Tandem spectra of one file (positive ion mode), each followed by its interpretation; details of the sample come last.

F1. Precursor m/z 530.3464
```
* 133.1008;999 <C10H13+>
* 171.1012;354 <C9H15O3+>
* 149.0957;281 <C10H13O+>
* 189.1118;223 <C9H17O4+>
* 153.0907;123 <C9H13O2+>
* 111.0801;68 <C7H11O+>
* 127.0751;56 <C7H11O2+>
* 147.0801;36
* 91.0537;27
* 125.0957;26
* 129.0906;25
* 109.0644;25
* 196.1410;23
```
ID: Ion C31H48NO6+, likely [M+NH4]+ of C31H44O6; structure open. Confidence 0.86. Observed at 7.8 min.

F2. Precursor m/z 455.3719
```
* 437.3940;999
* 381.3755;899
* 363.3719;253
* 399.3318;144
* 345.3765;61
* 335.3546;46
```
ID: Tentative composition C27H51O5+. This scan alone may not settle the call. Much of the strong signal is not assigned to this ion. Observed at 8.2 min.

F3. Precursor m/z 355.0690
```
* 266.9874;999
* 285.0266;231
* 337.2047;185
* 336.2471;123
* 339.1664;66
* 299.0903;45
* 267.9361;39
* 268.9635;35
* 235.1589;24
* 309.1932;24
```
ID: Reads as siloxane background ion. This scan alone may not settle the call. Confidence 0.93. Observed at 8.2 min.

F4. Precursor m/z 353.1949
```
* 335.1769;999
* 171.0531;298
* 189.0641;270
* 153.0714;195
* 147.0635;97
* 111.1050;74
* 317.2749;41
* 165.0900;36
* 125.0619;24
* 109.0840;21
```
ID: Composition C19H29O6+; not identified further. This scan alone may not settle the call. Much of the strong signal is not assigned to this ion. Observed at 7.8 min.

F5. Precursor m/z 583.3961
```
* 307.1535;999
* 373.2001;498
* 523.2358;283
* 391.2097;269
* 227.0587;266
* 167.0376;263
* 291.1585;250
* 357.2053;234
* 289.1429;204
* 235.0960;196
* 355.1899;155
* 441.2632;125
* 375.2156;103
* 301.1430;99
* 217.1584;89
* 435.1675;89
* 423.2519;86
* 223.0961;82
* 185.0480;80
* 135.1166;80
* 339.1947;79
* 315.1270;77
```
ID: Small ions: 135.1166 C10H15+. Observed at 7.8 min.

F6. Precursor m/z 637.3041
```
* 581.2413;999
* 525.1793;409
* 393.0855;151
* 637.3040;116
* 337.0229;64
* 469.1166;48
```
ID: Mass differences fit C4H8 to 581.2413. Formula candidates: C29H49O15+ (92% of fragment height). Top candidate: [M+H]+ of C29H48O15. Under C29H49O15+: assigned ions: 581.2413 C25H41O15+, 525.1793 C21H33O15+, 469.1166 C17H25O15+, 393.0855 C11H21O15+, 337.0229 C7H13O15+. Observed at 8.0 min.

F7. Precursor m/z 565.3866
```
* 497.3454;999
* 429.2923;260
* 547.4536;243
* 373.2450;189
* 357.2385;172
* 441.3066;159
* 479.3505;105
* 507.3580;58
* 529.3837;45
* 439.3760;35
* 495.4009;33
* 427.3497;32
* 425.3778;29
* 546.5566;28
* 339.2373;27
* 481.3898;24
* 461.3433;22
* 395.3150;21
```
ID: Tentative composition C36H53O5+. This scan alone may not settle the call. Observed at 8.0 min.

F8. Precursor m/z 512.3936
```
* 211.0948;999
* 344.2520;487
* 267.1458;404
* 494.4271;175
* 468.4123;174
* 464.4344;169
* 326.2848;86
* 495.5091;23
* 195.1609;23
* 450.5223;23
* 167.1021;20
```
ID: Tentative composition C29H54NO6+. This scan alone may not settle the call. Observed at 7.9 min.

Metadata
Source given for the study: soil microbial community
Mass spectrometer: LTQ Orbitrap Velos Pro
Study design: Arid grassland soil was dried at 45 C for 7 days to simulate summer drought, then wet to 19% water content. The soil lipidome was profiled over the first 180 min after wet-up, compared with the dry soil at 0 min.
Preparation in this study: Soil extracted with MPLEx (chloroform/methanol/water); lipid layer analysed by reversed-phase LC-MS/MS (CSH C18, 34 min gradient) on an LTQ Orbitrap Velos Pro, positive mode, HCD and CID.
Method: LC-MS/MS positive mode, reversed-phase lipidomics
Material: arid grassland soil
Time: 20 min after wet-up
Treatment: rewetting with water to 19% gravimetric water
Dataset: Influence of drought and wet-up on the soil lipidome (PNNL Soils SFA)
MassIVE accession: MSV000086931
